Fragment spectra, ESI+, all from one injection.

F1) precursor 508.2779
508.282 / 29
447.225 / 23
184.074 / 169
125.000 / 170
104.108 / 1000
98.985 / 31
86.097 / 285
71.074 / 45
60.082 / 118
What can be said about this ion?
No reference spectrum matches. Candidate ion formulas, none certain: C27H39N3NaO5+ (score 0.52, explains 91%). The first would be C27H39N3O5 as [M+Na]+. If C27H39N3NaO5+: assigned ions: 104.108 C5H14NO+, 86.097 C5H12N+, 60.082 C3H10N+. The spectrum may be mixed. tR 1.9 min. Collision energy 40.

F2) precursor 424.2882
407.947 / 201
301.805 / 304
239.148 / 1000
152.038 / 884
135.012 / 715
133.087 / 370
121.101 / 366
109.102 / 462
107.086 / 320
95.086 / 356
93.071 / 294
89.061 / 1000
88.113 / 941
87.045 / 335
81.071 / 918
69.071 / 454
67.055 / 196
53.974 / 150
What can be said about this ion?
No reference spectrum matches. No formula scored well. Low-mass fragments fit 133.087 C6H13O3+, 109.102 C8H13+, 107.086 C8H11+, 95.086 C7H11+, 93.071 C7H9+, 89.061 C4H9O2+, 88.113 C5H14N+, 87.045 C4H7O2+, 81.071 C6H9+, 69.071 C5H9+. Possible markers: 133.087 (polyethylene glycol unit), 89.061 (polyethylene glycol unit). tR 1.9 min. Collision energy 40.

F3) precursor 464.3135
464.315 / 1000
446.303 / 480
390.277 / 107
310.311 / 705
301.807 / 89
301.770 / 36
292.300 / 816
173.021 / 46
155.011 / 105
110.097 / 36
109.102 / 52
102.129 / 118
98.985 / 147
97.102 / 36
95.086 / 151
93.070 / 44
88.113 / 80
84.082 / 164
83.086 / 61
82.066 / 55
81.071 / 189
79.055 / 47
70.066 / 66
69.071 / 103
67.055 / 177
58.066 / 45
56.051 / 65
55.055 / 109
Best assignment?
C23H47NO6P+; most likely C23H46NO6P as [M+H]+. No structure assigned. tR 2.0 min. Collision energy 40.

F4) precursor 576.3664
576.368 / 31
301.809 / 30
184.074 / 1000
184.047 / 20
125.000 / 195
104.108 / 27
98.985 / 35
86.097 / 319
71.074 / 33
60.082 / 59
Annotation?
Tentatively the lipid PC 21:1;O (C29H56NO9P, [M+H-H2O]+). (p = 0.69). tR 1.9 min. Collision energy 40.
Peaks:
- 60.082 C3H10N+
- 86.097 C5H12N+
- 125.000 C2H6O4P+
- 184.074 C5H15NO4P+
- 576.368 C29H55NO8P+ precursor

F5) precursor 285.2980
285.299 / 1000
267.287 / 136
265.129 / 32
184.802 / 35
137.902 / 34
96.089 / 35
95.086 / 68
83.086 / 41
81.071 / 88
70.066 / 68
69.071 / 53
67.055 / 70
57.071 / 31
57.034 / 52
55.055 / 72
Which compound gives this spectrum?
Best ion formula, uncertain: C18H38NO+. What was isolated is the M+1 isotope of that ion. (p = 0.86). tR 1.9 min. Collision energy 40.

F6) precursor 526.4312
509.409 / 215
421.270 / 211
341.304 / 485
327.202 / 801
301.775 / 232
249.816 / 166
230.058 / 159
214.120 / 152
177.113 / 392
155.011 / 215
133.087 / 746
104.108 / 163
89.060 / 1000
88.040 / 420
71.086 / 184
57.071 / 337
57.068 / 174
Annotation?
Best ion formula, uncertain: C27H60NO8+. (p = 0.80). tR 1.9 min. Collision energy 40.
Peaks:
- 57.071 C4H9+
- 71.086 C5H11+
- 509.409 C27H57O8+

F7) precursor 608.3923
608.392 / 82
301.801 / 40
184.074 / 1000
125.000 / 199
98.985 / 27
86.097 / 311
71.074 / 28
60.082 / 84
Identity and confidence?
Tentatively the lipid PC 22:1;O (C30H58NO9P, [M+H]+). (p = 0.80). tR 1.9 min. Collision energy 40.
Peaks:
- 60.082 C3H10N+
- 86.097 C5H12N+
- 125.000 C2H6O4P+
- 184.074 C5H15NO4P+
- 608.392 C30H59NO9P+ precursor

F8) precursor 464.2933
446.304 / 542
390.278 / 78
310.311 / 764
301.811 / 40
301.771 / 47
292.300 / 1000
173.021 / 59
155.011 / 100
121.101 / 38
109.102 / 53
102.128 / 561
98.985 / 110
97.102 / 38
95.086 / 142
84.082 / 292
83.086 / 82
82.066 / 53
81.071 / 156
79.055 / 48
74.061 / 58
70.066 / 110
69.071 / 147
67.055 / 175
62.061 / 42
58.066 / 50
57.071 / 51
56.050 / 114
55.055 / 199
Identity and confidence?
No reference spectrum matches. No formula scored well. Low-mass fragments fit 109.102 C8H13+, 102.128 C6H16N+, 95.086 C7H11+, 84.082 C5H10N+, 83.086 C6H11+, 82.066 C5H8N+, 81.071 C6H9+, 74.061 C3H8NO+, 70.066 C4H8N+, 69.071 C5H9+, 67.055 C5H7+, 58.066 C3H8N+. Possible markers: 84.082 (lysine or pipecolate immonium). The spectrum may be mixed. tR 1.9 min. Collision energy 40.

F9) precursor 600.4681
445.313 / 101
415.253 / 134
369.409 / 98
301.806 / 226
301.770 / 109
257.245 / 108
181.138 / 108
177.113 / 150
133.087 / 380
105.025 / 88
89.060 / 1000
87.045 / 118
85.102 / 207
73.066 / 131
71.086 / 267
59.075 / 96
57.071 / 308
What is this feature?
Likely Polidocanol, CCCCCCCCCCCCOCCOCCOCCOCCOCCOCCOCCOCCOCCO or a close isomer (C30H62O10, [M+NH4]+). (p = 0.79). tR 1.9 min. Collision energy 40.
Chance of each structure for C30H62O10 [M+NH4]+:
- 0.79 Polidocanol, CCCCCCCCCCCCOCCOCCOCCOCCOCCOCCOCCOCCOCCO
- 0.21 not listed
Peaks:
- 57.071 C4H9+
- 71.086 C5H11+
- 73.066 C4H9O+
- 85.102 C6H13+
- 87.045 C4H7O2+
- 89.060 C4H9O2+
- 133.087 C6H13O3+
- 177.113 C8H17O4+

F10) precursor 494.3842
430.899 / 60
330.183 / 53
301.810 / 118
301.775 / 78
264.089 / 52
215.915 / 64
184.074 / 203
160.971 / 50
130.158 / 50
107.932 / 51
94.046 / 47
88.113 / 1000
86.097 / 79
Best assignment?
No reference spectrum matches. Candidate ion formulas, none certain: C29H52NO5+ (score 0.70, explains 47%). If C29H52NO5+: main product ions: 88.113 C5H14N+, 86.097 C5H12N+. tR 1.9 min. Collision energy 40.

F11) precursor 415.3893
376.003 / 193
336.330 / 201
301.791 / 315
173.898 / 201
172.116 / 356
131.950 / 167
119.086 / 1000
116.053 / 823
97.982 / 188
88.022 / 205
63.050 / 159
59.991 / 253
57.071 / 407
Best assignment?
Best ion formula, uncertain: C24H51N2O3+. Another ion of the same compound would help confirm this. Much of the strong signal is not assigned to this ion. tR 2.0 min. Collision energy 40.

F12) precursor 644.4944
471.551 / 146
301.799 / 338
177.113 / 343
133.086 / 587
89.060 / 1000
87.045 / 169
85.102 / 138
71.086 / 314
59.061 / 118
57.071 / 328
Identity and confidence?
[M+NH4]+ of C32H66O11; a weak lead is CCCCCCCCCCCCOCCOCCOCCOCCOCCOCCOCCOCCOCCOCCO or something close to it. (p = 0.60). tR 1.9 min. Collision energy 40.
Chance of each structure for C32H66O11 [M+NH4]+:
- 0.60 CCCCCCCCCCCCOCCOCCOCCOCCOCCOCCOCCOCCOCCOCCO
- 0.40 not listed
Peaks:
- 57.071 C4H9+
- 71.086 C5H11+
- 85.102 C6H13+
- 87.045 C4H7O2+
- 89.060 C4H9O2+
- 133.086 C6H13O3+
- 177.113 C8H17O4+

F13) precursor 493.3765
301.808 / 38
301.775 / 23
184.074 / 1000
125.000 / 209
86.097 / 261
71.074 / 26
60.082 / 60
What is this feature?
Best ion formula, uncertain: C25H54N2O5P+. (p = 0.74). tR 1.9 min. Collision energy 40.
Chance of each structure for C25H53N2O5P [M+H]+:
- 0.26 CCCCCCCCCCCCCCCCCC(=O)NCCOP(=O)([O-])OCC[N+](C)(C)C
- 0.10 CCCCCCCCCCCCCC(=O)NC(CCCC)COP(=O)([O-])OCC[N+](C)(C)C
- 0.64 not listed
Peaks:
- 60.082 C3H10N+
- 86.097 C5H12N+
- 125.000 C2H6O4P+
- 184.074 C5H15NO4P+

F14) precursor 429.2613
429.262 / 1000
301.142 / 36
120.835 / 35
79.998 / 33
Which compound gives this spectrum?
The ion is C24H38NaO5+. Another ion of the same compound would help confirm this. tR 1.9 min. Collision energy 40.

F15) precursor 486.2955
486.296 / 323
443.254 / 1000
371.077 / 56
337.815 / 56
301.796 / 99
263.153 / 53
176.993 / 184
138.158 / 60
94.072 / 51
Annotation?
The ion is C23H46NNaO6P+. A better scan would help confirm this. tR 1.9 min. Collision energy 40.

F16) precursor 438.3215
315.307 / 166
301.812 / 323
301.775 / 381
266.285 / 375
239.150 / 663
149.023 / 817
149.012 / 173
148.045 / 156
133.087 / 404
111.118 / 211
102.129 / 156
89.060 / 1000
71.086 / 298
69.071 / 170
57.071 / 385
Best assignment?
C25H44NO5+; most likely C25H40O5 as [M+NH4]+. No structure assigned. (p = 0.79) The spectrum may be mixed. tR 1.9 min. Collision energy 40.
Peaks:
- 57.071 C4H9+
- 69.071 C5H9+
- 71.086 C5H11+
- 111.118 C8H15+
- 315.307 C23H39+

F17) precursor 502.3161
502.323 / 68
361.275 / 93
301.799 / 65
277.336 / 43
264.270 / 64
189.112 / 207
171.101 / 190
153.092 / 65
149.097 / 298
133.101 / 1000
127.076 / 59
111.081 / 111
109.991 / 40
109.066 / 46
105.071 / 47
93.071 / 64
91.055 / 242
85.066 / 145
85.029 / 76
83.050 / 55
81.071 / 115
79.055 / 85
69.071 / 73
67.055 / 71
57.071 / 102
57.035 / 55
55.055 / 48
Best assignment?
[M+NH4]+ of C29H40O6, probably CCCc1ccc(C2OC(C(O)CO)C3OC(c4ccc(CCC)cc4)OC(CCC)C3O2)cc1. (p = 0.79). tR 2.0 min. Collision energy 40.
Chance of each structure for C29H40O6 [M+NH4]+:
- 0.79 CCCc1ccc(C2OC(C(O)CO)C3OC(c4ccc(CCC)cc4)OC(CCC)C3O2)cc1
- 0.21 not listed
Peaks:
- 55.055 C4H7+
- 57.035 C3H5O+
- 57.071 C4H9+
- 67.055 C5H7+
- 69.071 C5H9+
- 79.055 C6H7+
- 81.071 C6H9+
- 83.050 C5H7O+
- 85.029 C4H5O2+
- 85.066 C5H9O+
- 91.055 C7H7+ benzyl/tropylium
- 93.071 C7H9+
- 105.071 C8H9+
- 109.066 C7H9O+
- 111.081 C7H11O+
- 127.076 C7H11O2+
- 133.101 C10H13+
- 149.097 C10H13O+
- 153.092 C9H13O2+
- 264.270 C18H34N+
- 502.323 C29H44NO6+ precursor

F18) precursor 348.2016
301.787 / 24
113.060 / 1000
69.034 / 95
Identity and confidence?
[M+NH4]+ of C16H26O7; a weak lead is Tetraethylene glycol dimethacrylate, C=C(C)C(=O)OCCOCCOCCOCCOC(=O)C(=C)C or something close to it. (p = 0.52). tR 1.9 min. Collision energy 40.
Chance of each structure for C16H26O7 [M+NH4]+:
- 0.33 Tetraethylene glycol dimethacrylate, C=C(C)C(=O)OCCOCCOCCOCCOC(=O)C(=C)C
- 0.67 not listed
Peaks:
- 69.034 C4H5O+
- 113.060 C6H9O2+

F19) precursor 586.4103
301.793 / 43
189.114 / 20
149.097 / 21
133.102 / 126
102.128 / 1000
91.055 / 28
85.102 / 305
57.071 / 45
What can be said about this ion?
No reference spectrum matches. Candidate ion formulas, none certain: C35H56NO6+ (score 0.88, explains 65%). If C35H56NO6+: main product ions: 133.102 C10H13+, 102.128 C6H16N+, 85.102 C6H13+, 57.071 C4H9+. tR 2.0 min. Collision energy 40.

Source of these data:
Organism: Homo sapiens
Mass spectrometer: Thermo Q Exactive HF hybrid Orbitrap
This injection: strain: A549; treatment: mock infection (DMEM only); time: 4 days; material: A549 cells
Project: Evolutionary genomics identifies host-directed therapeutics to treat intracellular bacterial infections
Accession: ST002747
